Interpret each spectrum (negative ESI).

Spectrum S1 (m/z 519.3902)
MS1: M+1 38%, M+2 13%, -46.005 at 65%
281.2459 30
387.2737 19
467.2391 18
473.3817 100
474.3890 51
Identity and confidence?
Best ion formula, uncertain: C28H55O8-. This scan alone may not settle the call. It comes off at 547 s.

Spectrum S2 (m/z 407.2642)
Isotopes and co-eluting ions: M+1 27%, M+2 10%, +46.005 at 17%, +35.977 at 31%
152.9687 13 C2HO8-
389.2545 100 C20H37O7- (loss of H2O)
390.2514 26
391.2489 19
407.2625 25 C20H39O8- (precursor)
Annotation?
Ion formula C20H39O8-; adduct and structure open. This scan alone may not settle the call. It comes off at 547 s.

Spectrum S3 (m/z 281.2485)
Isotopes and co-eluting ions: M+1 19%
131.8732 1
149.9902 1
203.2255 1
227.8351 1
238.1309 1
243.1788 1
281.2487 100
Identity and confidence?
Best ion formula, uncertain: C18H33O2-. It comes off at 548 s.

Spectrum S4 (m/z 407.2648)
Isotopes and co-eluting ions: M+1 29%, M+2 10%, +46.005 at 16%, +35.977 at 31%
389.2551 100 C20H37O7- (loss of H2O)
390.2562 23
391.2440 10
407.2668 28 C20H39O8- (precursor)
What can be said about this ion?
Ion formula C20H39O8-; adduct and structure open. This scan alone may not settle the call. It comes off at 548 s.

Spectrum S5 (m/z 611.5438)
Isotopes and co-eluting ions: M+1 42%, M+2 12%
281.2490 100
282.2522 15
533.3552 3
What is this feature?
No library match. Ranked ion formulas (unconfirmed): C41H71O3- 0.13. It comes off at 550 s.

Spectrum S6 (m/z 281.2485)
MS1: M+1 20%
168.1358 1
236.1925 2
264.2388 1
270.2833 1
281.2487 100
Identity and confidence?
Ion formula C18H33O2-; adduct and structure open. It comes off at 550 s.

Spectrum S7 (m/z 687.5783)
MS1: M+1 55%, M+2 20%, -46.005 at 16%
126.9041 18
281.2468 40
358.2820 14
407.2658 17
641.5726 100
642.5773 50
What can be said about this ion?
Likely inorganic or metal-containing ion. It comes off at 552 s.

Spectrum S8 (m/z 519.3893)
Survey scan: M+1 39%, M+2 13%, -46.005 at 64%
213.1848 15
473.3860 100 C27H53O6- (loss of CH2O2)
474.3818 32
475.3914 11
What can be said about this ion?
Ion formula C28H55O8-; adduct and structure open. This scan alone may not settle the call. It comes off at 552 s.

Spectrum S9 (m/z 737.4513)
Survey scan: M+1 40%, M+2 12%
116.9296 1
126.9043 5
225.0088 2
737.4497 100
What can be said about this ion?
Best ion formula, uncertain: C37H69O12S-. This scan alone may not settle the call. It comes off at 553 s.

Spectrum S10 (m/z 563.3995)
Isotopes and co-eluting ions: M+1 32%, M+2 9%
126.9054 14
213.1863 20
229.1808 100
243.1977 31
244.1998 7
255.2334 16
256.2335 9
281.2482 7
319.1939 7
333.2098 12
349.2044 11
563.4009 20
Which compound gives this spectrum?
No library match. Ranked ion formulas (unconfirmed): C30H59O7S- 0.24. It comes off at 554 s.

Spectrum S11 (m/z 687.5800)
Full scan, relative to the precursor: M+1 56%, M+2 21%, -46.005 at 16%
126.9047 16
641.5747 100 C39H77O6- (loss of CH2O2)
642.5768 50
643.5765 18
What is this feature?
Best ion formula, uncertain: C40H79O8-. This scan alone may not settle the call. It comes off at 554 s.

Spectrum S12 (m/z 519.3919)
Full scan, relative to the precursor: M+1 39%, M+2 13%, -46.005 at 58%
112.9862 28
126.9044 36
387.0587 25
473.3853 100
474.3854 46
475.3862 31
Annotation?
Ion formula C28H55O8-; adduct and structure open. This scan alone may not settle the call. Much of the strong signal is not assigned to this ion. It comes off at 554 s.

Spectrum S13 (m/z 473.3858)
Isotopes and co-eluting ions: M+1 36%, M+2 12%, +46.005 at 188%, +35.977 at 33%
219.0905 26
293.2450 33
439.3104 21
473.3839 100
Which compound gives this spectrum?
Best ion formula, uncertain: C27H53O6-. Another ion of the same compound would help confirm this. It comes off at 556 s.

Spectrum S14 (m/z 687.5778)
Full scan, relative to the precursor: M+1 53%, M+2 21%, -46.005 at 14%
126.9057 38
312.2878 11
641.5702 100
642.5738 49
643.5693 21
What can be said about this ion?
Best ion formula, uncertain: C40H79O8-. This scan alone may not settle the call. Much of the strong signal is not assigned to this ion. It comes off at 556 s.

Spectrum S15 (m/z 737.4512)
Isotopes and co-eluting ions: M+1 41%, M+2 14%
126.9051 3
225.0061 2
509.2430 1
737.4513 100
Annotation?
Best ion formula, uncertain: C37H69O12S-. This scan alone may not settle the call. It comes off at 557 s.

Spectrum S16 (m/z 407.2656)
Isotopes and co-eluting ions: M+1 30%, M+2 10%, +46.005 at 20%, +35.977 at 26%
389.2273 9
389.2551 100 C20H37O7- (loss of H2O)
390.2593 18
391.2521 13
407.2680 31 C20H39O8- (precursor)
Best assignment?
Best ion formula, uncertain: C20H39O8-. This scan alone may not settle the call. It comes off at 563 s.

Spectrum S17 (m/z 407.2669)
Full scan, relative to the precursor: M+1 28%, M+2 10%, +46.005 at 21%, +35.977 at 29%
152.9658 24
389.2538 100 C20H37O7- (loss of H2O)
390.2560 42
407.2634 49 C20H39O8- (precursor)
Annotation?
Best ion formula, uncertain: C20H39O8-. This scan alone may not settle the call. It comes off at 565 s.

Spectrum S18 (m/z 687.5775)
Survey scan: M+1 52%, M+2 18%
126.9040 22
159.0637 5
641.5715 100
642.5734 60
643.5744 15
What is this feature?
Likely inorganic or metal-containing ion. It comes off at 567 s.

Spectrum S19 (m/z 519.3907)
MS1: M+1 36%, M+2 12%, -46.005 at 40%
219.0860 7
473.3841 100 C27H53O6- (loss of CH2O2)
474.3880 37
475.3792 12
What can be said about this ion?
Best ion formula, uncertain: C28H55O8-. This scan alone may not settle the call. It comes off at 569 s.

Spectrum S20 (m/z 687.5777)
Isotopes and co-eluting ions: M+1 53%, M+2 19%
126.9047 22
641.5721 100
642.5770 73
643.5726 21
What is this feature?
Best ion formula, uncertain: C40H79O8-. This scan alone may not settle the call. It comes off at 570 s.

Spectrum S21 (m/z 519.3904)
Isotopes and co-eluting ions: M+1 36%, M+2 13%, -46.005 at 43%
219.0874 6 C9H15O6-
473.3842 100 C27H53O6- (loss of CH2O2)
474.3834 25
475.3880 9
Annotation?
Ion formula C28H55O8-; adduct and structure open. This scan alone may not settle the call. It comes off at 570 s.

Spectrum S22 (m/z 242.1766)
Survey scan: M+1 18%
181.1590 69 C12H21O- (loss of CH3NO2)
197.1935 50
225.1494 40 C13H21O3- (loss of NH3)
242.1774 100 C13H24NO3- (precursor)
Best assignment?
C13H24NO3-; most likely C13H25NO3 as [M-H]-. No structure assigned. It comes off at 575 s.
Structure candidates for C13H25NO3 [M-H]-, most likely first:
- 10% 2-amino-8-oxotridecanoic acid, CCCCCC(=O)CCCCCC(N)C(=O)O
- 5% Val-C8:0, CCCCCCCC(=O)NC(C(=O)O)C(C)C
- 85% something else

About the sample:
Species: Asparagopsis taxiformis
MS platform: Bruker timsTOF
Sample metadata: time: Winter; sampling year: 2021; material: gametophyte thalli; extract: crude extract; month: 12
Data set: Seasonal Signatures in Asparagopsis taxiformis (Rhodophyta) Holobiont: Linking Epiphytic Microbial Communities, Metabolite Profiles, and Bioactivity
